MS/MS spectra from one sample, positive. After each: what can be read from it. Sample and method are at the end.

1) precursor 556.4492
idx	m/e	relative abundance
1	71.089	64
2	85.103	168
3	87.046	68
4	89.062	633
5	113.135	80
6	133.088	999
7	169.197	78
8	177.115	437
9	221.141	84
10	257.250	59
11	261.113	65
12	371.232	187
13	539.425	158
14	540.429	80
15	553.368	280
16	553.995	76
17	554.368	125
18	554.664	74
Neutral losses: NH3 to 539.425. Small ions: 169.197 C12H25+, 89.062 C4H9O2+, 87.046 C4H7O2+. Commonly read as 89.062 (polyethylene glycol unit), though other structures fit. RT = 7.1 min

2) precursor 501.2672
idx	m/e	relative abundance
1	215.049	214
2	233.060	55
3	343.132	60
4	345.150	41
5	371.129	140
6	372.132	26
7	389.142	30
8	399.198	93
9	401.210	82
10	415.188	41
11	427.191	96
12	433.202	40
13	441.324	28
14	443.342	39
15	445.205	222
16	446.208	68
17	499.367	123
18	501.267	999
Neutral losses: C4H8 to 445.205, C5H8 to 433.202. Candidate ion formulas, none certain: C32H37O5+, score 0.09. RT = 7.4 min

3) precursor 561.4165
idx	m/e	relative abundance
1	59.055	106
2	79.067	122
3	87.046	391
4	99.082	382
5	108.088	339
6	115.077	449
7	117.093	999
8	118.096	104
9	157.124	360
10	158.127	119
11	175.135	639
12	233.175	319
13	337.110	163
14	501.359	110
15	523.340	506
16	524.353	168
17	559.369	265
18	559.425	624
Small ions: 157.124 C9H17O2+, 99.082 C6H11O+, 87.046 C4H7O2+. RT = 8.1 min

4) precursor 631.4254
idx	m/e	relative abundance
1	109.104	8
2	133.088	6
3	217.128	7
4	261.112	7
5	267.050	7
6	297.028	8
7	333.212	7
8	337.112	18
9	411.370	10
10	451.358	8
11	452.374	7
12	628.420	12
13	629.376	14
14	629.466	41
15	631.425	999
Best ion formula, uncertain: C35H60NaO8+. Another ion of the same compound would help confirm this. RT = 8.1 min

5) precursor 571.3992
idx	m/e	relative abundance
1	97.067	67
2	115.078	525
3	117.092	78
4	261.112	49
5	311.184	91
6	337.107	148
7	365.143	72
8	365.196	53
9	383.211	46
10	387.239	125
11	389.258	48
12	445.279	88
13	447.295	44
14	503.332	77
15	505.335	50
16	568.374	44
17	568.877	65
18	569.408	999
Small ions: 115.078 C6H11O2+, 97.067 C6H9O+. RT = 8.2 min

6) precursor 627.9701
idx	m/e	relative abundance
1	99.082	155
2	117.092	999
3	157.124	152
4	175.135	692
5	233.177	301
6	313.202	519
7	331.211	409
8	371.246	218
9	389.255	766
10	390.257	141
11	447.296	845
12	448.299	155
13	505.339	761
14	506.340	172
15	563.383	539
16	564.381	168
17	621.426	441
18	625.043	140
Small ions: 157.124 C9H17O2+. RT = 8.5 min

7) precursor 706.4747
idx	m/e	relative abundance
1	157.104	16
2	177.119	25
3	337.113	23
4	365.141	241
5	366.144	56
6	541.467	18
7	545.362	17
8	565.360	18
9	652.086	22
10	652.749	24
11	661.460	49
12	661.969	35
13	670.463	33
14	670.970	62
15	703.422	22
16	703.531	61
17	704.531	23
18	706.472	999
Neutral losses: CH3NO to 661.460. RT = 8.8 min

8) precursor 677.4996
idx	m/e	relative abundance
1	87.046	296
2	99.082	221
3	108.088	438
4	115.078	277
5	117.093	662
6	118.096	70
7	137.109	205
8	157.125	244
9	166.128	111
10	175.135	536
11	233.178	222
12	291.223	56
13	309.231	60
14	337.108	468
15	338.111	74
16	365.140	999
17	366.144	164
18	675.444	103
Small ions: 137.109 C8H13N2+, 115.078 C6H11O2+, 99.082 C6H11O+, 87.046 C4H7O2+. RT = 8.9 min

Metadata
Acquired on: maXis
Material: swab
Study: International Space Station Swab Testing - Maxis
